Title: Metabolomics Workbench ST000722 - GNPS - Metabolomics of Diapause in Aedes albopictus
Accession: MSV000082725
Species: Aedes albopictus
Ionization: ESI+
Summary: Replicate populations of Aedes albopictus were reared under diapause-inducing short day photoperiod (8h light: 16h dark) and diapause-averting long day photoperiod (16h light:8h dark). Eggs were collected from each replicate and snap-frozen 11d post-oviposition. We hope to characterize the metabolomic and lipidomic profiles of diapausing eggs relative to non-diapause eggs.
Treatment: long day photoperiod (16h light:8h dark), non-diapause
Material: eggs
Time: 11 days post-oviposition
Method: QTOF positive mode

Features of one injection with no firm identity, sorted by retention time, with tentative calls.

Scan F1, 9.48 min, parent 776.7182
**big peaks** 505.4248 [C32H57O4+] 547.4711 [C35H63O4+] 575.5038 [C37H67O4+]
**mid-size peaks** 311.2585 [C19H35O3+] 477.3943 [C30H53O4+] 519.4415 [C33H59O4+] 533.4565 [C34H61O4+] 535.4725 [C34H63O4+]
**small peaks** 121.1010 135.1167 177.1636 195.1736 219.2096 237.2212 365.2676 479.4089 491.4094 517.4237 522.5241 545.4567 561.4877 758.7407 759.6497 774.2013
Interpretation: Tentative composition C49H94NO5+.

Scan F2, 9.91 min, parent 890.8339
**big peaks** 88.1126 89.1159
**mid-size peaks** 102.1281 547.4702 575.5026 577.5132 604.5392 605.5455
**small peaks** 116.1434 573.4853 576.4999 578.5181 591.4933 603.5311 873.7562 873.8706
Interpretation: By mass alone: 102.1281 C6H16N+, 88.1126 C5H14N+.

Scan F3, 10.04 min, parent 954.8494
**big peaks** 954.8428 [C61H112NO6+ (precursor)]
**mid-size peaks** 102.1279
**small peaks** 100.1110 152.0674 223.0685 341.0202 355.0817 356.0824 357.0685 372.0988 373.1037 446.1226 547.4727 [C35H63O4+] 549.5017 [C39H65O+] 551.5272 575.5034 [C37H67O4+] 820.7003 820.7241 [C55H96O4+•] 820.7438 820.7708 847.5453 853.7065
Interpretation: Tentative composition C61H112NO6+. Estimated probability 0.86.

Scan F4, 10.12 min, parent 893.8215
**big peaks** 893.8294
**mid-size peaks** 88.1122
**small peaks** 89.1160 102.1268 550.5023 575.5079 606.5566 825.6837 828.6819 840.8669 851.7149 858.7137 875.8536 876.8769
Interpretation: By mass alone: 102.1268 C6H16N+, 88.1122 C5H14N+.

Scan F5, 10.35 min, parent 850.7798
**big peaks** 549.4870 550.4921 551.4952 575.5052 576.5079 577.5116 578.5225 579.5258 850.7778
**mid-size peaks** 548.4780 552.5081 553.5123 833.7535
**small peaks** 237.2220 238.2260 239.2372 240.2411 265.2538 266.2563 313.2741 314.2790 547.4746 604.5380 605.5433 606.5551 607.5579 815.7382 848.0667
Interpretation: The ion is C53H102NO6+. Likely class: Glycerolipids. The selected precursor is its M+2 isotope peak. Estimated probability 0.97.

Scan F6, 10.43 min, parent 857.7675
**big peaks** 857.7587 [C55H101O6+ (precursor)]
**mid-size peaks** 575.5015 [C37H67O4+] 601.5158 [C39H69O4+] 603.5360 [C39H71O4+] 839.7494 [C55H99O5+ (H2O lost)]
**small peaks** 313.2729 [C19H37O3+] 527.4778 [C36H63O2+] 545.4971 573.4866 [C37H65O4+] 574.4917 577.5214 [C37H69O4+] 579.5265
Interpretation: Tentative composition C55H101O6+.

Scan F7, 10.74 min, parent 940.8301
**big peaks** 940.8334 [C60H110NO6+ (precursor)]
**mid-size peaks** 619.5682 621.5817 [C40H77O4+] 810.7751 [C55H102O3+•]
**small peaks** 201.1589 269.2264 [C20H29+] 287.2468 311.2626 339.2989 383.3506 [C24H47O3+] 597.4738 597.4960 611.5020 [C40H67O4+] 633.6094 641.5298 641.5596 643.5488 643.5787 667.5610 [C44H75O4+] 667.5756 669.5649 [C43H75NO4+•] 697.6204 809.7704 [C55H101O3+] 809.8091 [C56H105O2+] 810.7397 810.8228 858.7662 [C58H100NO3+ (C2H10O3 lost)] 882.7825 905.8463 905.8992 922.8039 922.8399 922.9016 923.7960 923.8522 937.8669
Interpretation: Tentative composition C60H110NO6+. Estimated probability 0.76.

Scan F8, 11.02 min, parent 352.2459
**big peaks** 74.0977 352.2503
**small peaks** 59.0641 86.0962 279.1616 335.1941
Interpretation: Tentative composition C20H34NO4+. This scan alone may not settle the call.

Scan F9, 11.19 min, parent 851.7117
**big peaks** 552.5043 577.5170 578.5225
**mid-size peaks** 549.4910 [C35H65O4+] 550.4922 551.5018 579.5299 580.5341
**small peaks** 575.4998 597.4822 [C37H66NaO4+]
Interpretation: Tentative composition C53H96NaO6+.

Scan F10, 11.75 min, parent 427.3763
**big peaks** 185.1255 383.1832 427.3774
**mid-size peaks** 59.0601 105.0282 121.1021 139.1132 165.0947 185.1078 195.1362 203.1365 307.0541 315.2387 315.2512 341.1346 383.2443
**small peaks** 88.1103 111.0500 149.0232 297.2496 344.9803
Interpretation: By mass alone: 121.1021 C9H13+, 59.0601 C2H7N2+.

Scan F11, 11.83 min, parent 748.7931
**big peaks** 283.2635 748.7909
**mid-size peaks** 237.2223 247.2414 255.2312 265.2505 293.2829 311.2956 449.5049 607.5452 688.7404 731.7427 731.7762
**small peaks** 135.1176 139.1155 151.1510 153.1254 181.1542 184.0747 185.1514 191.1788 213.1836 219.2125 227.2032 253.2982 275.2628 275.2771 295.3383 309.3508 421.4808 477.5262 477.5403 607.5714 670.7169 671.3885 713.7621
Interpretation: Formula candidates: C50H102NO2+ (65% of fragment height). Assuming C50H102NO2+: fragment formulas: 670.7169 C47H92N+, 477.5403 C34H69+, 449.5049 C32H65+, 311.2956 C20H39O2+, 309.3508 C22H45+, 293.2829 C20H37O+, 283.2635 C18H35O2+, 265.2505 C18H33O+, 255.2312 C16H31O2+, 247.2414 C18H31+, 237.2223 C16H29O+, 213.1836 C13H25O2+, 191.1788 C14H23+, 135.1176 C10H15+.

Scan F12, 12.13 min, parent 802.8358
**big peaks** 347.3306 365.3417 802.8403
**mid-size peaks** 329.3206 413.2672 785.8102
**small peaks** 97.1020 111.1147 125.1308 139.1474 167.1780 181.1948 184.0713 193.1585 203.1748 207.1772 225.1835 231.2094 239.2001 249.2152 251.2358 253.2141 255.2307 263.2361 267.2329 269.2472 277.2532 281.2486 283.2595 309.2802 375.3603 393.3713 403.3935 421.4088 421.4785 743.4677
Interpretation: Precursor loses NH3 to 785.8102. By mass alone: 97.1020 C7H13+.
